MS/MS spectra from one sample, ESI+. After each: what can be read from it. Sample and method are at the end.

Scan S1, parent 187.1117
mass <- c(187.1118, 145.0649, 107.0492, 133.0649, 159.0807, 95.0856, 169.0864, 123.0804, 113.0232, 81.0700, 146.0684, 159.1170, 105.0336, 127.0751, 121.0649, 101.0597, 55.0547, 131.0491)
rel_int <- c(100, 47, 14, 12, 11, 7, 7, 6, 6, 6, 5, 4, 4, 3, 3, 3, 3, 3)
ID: Main product ions: 145.0649 C10H9O+, 107.0492 C7H7O+. C13H15O+; most likely C13H14O as [M+H]+. No structure assigned. (p = 0.83). RT 150 s.

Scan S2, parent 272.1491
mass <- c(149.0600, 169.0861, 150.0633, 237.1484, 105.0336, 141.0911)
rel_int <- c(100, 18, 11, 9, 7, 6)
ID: [M+NH4]+ of C13H18O5; best candidate, uncertain: 2-[2-(2-hydroxyethoxy)ethoxy]ethyl benzoate, O=C(OCCOCCOCCO)c1ccccc1. Likely class: Benzene and substituted derivatives. (p = 0.57). RT 151 s.
Candidates for C13H18O5 [M+NH4]+, with the chance of each: 57% 2-[2-(2-hydroxyethoxy)ethoxy]ethyl benzoate, O=C(OCCOCCOCCO)c1ccccc1; 43% not listed

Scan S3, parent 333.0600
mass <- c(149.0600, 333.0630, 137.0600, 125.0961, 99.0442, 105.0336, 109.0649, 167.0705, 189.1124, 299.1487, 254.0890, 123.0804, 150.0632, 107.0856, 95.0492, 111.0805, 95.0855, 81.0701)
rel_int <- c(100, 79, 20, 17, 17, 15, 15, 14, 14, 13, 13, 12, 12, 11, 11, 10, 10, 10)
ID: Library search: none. No confident formula. Fragments with one fitting formula: 107.0856 C8H11+, 95.0855 C7H11+, 81.0701 C6H9+. RT 151 s.

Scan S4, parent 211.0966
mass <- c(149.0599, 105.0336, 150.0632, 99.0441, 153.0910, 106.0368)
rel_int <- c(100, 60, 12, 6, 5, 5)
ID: Fragment formulas: 149.0599 C9H9O2+, 105.0336 C7H5O+. Tentatively 2-(2-Hydroxyethoxy)ethyl benzoate, O=C(OCCOCCO)c1ccccc1 or a related isomer (C11H14O4, [M+H]+). Likely class: Benzene and substituted derivatives. (p = 0.52). RT 152 s.
Candidates for C11H14O4 [M+H]+, with the chance of each: 43% 2-(2-Hydroxyethoxy)ethyl benzoate, O=C(OCCOCCO)c1ccccc1; 57% not listed

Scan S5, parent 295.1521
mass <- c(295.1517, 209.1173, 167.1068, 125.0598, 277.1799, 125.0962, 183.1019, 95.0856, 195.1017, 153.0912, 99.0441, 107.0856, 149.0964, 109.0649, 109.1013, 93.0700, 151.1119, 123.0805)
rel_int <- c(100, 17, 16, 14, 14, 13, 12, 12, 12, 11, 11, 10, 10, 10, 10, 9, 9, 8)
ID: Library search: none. Formula candidates: C16H23O5+ (90% of fragment height). Top candidate: [M+H]+ of C16H22O5. If C16H23O5+: fragments: 209.1173 C12H17O3+, 167.1068 C10H15O2+. RT 152 s.

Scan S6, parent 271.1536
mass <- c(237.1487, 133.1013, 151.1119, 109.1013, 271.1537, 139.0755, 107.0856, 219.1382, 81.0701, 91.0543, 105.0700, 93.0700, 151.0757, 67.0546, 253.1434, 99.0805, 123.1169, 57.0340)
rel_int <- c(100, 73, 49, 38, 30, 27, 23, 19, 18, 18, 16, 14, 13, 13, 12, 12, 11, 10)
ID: Tentative composition C14H23O5+. A better scan would help confirm this. (p = 0.69). RT 153 s.

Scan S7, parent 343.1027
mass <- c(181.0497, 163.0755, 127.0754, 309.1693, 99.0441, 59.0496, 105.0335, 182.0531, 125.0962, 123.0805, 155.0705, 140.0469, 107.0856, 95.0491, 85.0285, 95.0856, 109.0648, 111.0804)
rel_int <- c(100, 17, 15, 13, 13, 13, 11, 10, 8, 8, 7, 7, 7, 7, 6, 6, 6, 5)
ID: Main product ions: 181.0497 C9H9O4+, 163.0755 C10H11O2+. C15H19O9+; most likely C15H18O9 as [M+H]+. No structure assigned. (p = 0.72). RT 153 s.

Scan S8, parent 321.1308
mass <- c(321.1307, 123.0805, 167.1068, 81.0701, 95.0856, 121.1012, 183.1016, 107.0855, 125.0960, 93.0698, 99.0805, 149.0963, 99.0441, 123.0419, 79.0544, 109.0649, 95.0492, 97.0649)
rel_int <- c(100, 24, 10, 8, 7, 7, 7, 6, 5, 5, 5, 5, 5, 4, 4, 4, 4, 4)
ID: Peaks explained: 183.1016 C10H15O3+, 167.1068 C10H15O2+, 123.0805 C8H11O+, 121.1012 C9H13+, 95.0856 C7H11+, 81.0701 C6H9+. C15H22NaO6+; most likely C15H22O6 as [M+Na]+. No structure assigned. (p = 0.78). RT 155 s.

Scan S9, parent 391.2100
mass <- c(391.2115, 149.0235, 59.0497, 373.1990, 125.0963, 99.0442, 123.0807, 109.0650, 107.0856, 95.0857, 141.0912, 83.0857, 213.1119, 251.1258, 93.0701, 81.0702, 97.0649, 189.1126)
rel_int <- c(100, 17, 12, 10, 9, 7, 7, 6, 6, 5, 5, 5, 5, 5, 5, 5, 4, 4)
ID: Tentative composition C22H31O6+. A better scan would help confirm this. (p = 0.76). RT 155 s.

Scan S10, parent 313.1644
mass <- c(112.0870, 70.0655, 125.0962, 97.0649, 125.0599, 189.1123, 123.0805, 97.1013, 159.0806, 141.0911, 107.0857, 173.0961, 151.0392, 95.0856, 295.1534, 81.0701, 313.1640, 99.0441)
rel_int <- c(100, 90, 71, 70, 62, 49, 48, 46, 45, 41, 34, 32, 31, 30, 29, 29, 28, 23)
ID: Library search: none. No confident formula. Neutral losses: H2O to 295.1534. Fragments with one fitting formula: 107.0857 C8H11+, 97.1013 C7H13+, 70.0655 C4H8N+. Often a marker: 70.0655 (proline immonium); isomers are possible. RT 155 s.

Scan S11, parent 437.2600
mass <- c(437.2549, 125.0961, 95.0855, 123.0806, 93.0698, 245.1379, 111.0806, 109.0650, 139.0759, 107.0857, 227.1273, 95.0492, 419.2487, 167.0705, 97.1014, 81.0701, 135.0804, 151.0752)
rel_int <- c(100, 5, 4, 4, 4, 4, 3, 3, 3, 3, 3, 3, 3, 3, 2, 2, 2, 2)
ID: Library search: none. Formula candidates: C18H37N4O8+ (100% of fragment height). Neutral losses: H2O to 419.2487. Fragments with one fitting formula: 107.0857 C8H11+, 95.0855 C7H11+, 93.0698 C7H9+. RT 156 s.

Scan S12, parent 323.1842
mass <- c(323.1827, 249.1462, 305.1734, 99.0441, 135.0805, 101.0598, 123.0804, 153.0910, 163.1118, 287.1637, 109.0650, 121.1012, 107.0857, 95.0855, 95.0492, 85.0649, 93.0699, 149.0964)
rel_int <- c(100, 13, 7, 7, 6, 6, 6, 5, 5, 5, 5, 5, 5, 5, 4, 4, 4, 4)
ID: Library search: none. Formula candidates: C16H28NaO5+ (100% of fragment height). Neutral losses: H2O to 305.1734, 2 H2O to 287.1637. Fragments with one fitting formula: 121.1012 C9H13+, 107.0857 C8H11+, 95.0855 C7H11+. RT 157 s.

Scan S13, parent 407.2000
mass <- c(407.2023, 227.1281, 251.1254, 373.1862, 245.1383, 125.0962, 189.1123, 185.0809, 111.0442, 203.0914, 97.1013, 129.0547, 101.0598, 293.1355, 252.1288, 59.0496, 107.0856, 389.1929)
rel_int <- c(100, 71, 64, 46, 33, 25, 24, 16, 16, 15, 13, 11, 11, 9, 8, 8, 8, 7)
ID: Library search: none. No confident formula. Fragments with one fitting formula: 107.0856 C8H11+, 97.1013 C7H13+, 59.0496 C3H7O+. RT 157 s.

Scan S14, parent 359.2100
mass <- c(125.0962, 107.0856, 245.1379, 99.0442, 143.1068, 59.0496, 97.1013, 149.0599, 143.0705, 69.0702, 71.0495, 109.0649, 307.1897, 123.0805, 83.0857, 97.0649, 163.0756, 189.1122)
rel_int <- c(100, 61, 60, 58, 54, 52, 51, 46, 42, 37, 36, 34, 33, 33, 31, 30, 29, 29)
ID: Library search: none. No confident formula. Fragments with one fitting formula: 107.0856 C8H11+, 97.1013 C7H13+, 59.0496 C3H7O+. RT 157 s.

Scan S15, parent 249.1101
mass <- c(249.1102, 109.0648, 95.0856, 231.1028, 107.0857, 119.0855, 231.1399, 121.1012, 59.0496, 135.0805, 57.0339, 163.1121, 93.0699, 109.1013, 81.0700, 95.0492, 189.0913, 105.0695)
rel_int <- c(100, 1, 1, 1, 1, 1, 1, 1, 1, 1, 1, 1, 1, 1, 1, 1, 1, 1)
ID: Tentative composition C12H18NaO4+. (p = 0.73). RT 158 s.

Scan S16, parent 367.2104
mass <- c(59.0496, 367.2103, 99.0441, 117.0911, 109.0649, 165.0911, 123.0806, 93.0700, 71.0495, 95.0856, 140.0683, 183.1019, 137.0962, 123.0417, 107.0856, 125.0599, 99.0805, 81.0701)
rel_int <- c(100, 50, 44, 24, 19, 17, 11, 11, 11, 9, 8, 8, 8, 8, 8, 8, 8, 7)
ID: C20H31O6+; most likely C20H30O6 as [M+H]+. No structure assigned. A better scan would help confirm this. (p = 0.70). RT 158 s.

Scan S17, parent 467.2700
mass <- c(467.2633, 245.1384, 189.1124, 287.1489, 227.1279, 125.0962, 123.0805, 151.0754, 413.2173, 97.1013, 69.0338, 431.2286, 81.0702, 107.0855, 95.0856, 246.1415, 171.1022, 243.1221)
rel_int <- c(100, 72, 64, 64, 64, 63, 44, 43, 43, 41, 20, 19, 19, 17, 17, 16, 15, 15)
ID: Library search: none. No confident formula. Fragments with one fitting formula: 107.0855 C8H11+, 97.1013 C7H13+, 81.0702 C6H9+. RT 159 s.

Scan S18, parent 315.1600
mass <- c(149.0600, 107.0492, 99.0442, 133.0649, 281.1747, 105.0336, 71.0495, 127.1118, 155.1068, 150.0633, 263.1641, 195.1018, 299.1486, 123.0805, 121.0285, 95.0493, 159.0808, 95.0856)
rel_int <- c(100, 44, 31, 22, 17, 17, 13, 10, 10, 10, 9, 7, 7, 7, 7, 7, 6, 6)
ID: [M+H]+ of C19H22O4; probably Platyphyllonol, O=C(CCc1ccc(O)cc1)CC(O)CCc1ccc(O)cc1 or a near isomer. (p = 0.77). RT 159 s.
Candidates for C19H22O4 [M+H]+, with the chance of each: 37% Platyphyllonol, O=C(CCc1ccc(O)cc1)CC(O)CCc1ccc(O)cc1; 63% not listed

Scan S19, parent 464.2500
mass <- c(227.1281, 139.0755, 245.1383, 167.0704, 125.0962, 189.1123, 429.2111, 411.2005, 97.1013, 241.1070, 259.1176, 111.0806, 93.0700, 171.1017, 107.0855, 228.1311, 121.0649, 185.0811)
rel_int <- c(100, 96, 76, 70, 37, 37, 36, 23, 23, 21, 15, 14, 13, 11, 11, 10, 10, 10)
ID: Main product ions: 227.1281 C12H19O4+, 139.0755 C8H11O2+. Tentative composition C21H38NO10+. RT 160 s.

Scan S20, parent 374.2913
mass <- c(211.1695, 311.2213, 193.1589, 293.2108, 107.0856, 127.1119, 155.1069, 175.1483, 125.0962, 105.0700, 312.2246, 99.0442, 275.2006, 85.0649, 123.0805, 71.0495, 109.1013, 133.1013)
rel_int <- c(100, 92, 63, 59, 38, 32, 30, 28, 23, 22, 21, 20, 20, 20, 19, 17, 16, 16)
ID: Tentative composition C20H40NO5+. A better scan would help confirm this. (p = 0.88). RT 161 s.

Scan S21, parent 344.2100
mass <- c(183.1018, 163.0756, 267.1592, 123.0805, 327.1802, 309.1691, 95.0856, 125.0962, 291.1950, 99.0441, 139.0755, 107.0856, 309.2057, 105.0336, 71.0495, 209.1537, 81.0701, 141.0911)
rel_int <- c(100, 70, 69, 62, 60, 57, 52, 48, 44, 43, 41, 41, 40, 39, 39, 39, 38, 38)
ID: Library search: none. No confident formula. Fragments with one fitting formula: 107.0856 C8H11+, 95.0856 C7H11+, 81.0701 C6H9+. RT 162 s.

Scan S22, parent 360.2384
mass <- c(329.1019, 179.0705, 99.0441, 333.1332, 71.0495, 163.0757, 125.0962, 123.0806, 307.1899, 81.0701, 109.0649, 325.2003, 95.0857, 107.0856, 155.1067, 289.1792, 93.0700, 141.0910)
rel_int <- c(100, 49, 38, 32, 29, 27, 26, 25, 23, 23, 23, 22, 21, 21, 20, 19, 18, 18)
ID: Fragments: 179.0705 C10H11O3+, 99.0441 C5H7O2+. C18H34NO6+; most likely C18H30O6 as [M+NH4]+. No structure assigned. (p = 0.93). RT 162 s.

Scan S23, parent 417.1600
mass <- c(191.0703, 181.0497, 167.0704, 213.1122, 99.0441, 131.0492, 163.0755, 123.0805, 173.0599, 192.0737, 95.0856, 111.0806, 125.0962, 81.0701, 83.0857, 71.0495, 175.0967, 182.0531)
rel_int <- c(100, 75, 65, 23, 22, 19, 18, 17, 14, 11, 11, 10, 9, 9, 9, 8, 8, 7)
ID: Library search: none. No confident formula. Fragments with one fitting formula: 95.0856 C7H11+, 83.0857 C6H11+, 81.0701 C6H9+. RT 162 s.

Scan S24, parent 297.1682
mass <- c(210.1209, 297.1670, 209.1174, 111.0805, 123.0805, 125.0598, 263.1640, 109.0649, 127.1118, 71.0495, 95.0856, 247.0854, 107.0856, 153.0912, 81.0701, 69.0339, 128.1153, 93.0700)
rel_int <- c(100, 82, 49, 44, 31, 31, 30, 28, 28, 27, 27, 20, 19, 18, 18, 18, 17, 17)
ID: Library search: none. No confident formula. Fragments with one fitting formula: 107.0856 C8H11+, 95.0856 C7H11+, 81.0701 C6H9+. RT 163 s.

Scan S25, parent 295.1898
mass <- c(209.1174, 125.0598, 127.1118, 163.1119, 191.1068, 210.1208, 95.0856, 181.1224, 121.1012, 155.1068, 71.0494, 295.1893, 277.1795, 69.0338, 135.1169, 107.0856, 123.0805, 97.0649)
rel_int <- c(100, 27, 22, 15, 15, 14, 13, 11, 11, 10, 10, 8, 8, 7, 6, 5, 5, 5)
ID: Assigned ions: 209.1174 C12H17O3+, 127.1118 C8H15O+, 125.0598 C7H9O2+. C17H27O4+; most likely C17H26O4 as [M+H]+. No structure assigned. (p = 0.87). RT 163 s.

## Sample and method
Organism or sample type: Homo sapiens
MS platform: Q Exactive
Extract: ethanol-water (9:1)
Method: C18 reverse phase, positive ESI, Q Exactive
Material: oral cavity swab
Time: day 2
Accession: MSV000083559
